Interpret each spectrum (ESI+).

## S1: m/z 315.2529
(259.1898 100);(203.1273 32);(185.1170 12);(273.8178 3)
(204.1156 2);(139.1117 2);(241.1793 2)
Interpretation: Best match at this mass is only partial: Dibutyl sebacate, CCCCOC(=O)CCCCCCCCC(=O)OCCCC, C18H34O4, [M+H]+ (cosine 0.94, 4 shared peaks). Formula: undetermined. Eluted at 30.2 min.

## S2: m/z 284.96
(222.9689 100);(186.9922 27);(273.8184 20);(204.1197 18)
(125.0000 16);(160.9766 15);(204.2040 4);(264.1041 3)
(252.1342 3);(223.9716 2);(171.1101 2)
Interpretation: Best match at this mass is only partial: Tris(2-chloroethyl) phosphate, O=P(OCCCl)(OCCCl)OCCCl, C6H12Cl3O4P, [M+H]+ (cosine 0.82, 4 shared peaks). Formula: undetermined. Eluted at 29.6 min.

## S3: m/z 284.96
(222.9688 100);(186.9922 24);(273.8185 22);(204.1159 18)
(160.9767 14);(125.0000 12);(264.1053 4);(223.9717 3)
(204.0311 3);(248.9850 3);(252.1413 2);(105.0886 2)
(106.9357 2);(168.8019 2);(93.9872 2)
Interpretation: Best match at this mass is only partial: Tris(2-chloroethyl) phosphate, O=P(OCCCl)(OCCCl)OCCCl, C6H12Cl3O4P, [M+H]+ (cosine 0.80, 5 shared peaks). Formula: undetermined. Eluted at 29.2 min.

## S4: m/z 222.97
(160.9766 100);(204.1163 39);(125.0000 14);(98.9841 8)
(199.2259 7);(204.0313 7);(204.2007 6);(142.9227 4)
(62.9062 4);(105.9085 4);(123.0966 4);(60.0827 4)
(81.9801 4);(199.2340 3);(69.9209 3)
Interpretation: Probably not a sample metabolite as such: calcium adduct ion, CaC8H6NO2Cl+. Confidence 0.63. Eluted at 29.0 min.

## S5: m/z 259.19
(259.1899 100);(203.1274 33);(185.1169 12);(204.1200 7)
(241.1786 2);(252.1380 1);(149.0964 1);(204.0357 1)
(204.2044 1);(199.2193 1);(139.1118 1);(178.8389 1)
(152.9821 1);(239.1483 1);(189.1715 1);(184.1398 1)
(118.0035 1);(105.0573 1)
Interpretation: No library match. Formula: undetermined. Eluted at 30.1 min.

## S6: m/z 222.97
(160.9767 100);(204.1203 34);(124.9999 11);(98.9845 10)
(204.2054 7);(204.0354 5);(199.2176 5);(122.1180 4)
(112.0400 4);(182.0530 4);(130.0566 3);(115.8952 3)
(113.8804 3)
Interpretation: Probably not a sample metabolite as such: calcium adduct ion, CaC8H6NO2Cl+. Confidence 0.63. Eluted at 29.3 min.

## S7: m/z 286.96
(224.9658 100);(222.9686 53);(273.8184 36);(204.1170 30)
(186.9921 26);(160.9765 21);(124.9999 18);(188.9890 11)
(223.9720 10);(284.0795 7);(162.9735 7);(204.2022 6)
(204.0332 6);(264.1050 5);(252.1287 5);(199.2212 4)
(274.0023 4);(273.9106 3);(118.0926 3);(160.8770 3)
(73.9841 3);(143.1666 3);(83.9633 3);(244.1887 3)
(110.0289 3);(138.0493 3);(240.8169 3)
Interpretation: Reads as inorganic or metal-containing ion. Confidence 0.80. Eluted at 29.3 min.

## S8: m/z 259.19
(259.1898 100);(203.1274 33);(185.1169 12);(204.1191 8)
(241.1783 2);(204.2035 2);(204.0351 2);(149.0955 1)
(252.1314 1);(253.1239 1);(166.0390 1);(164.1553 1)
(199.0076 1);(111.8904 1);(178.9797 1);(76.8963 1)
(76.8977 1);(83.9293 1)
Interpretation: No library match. Formula: undetermined. Eluted at 29.8 min.

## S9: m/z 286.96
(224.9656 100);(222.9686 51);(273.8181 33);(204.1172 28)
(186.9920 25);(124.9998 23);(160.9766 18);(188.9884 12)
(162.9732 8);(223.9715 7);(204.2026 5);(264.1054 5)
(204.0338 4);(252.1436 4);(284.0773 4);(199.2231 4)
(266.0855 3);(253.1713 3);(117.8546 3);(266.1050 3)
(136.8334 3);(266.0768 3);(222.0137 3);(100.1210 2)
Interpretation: Reads as inorganic or metal-containing ion. Confidence 0.80. Eluted at 29.1 min.

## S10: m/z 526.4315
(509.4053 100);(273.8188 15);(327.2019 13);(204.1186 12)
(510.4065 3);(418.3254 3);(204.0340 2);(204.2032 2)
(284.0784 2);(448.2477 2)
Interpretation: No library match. Formula: undetermined. Eluted at 29.2 min.

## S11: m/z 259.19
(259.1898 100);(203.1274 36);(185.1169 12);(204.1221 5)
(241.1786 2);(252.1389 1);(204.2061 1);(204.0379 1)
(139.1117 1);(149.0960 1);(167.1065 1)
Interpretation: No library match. Formula: undetermined. Eluted at 30.0 min.

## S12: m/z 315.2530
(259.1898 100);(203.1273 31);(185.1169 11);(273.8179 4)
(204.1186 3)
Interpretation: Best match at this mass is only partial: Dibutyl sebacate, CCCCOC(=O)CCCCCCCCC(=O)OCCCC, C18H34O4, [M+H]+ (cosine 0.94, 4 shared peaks). Formula: undetermined. Eluted at 29.8 min.

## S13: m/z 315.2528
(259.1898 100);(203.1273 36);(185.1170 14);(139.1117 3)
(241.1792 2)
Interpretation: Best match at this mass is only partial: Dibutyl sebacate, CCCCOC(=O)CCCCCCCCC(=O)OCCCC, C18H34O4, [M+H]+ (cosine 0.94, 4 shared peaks). Formula: undetermined. Eluted at 29.9 min.

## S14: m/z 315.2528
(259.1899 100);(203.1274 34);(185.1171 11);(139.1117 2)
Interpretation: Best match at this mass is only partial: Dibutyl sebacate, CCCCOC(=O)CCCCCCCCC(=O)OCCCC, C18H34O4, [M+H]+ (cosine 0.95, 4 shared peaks). Formula: undetermined. Eluted at 30.1 min.

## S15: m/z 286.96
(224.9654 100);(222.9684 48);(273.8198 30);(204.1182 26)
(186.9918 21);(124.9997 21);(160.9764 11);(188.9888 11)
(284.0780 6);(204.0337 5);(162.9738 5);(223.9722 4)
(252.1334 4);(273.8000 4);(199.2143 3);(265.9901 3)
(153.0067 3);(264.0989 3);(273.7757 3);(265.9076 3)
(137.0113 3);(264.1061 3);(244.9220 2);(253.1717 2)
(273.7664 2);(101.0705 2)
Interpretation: Reads as inorganic or metal-containing ion. Confidence 0.80. Eluted at 29.5 min.

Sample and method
Organism listed for the study: Bacteria
Acquired on: LTQ Orbitrap
Material: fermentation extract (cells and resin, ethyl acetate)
Medium: ISP-2 broth with sea salt
Method: LTQ Orbitrap positive mode
Strain: isolate KP120
Study: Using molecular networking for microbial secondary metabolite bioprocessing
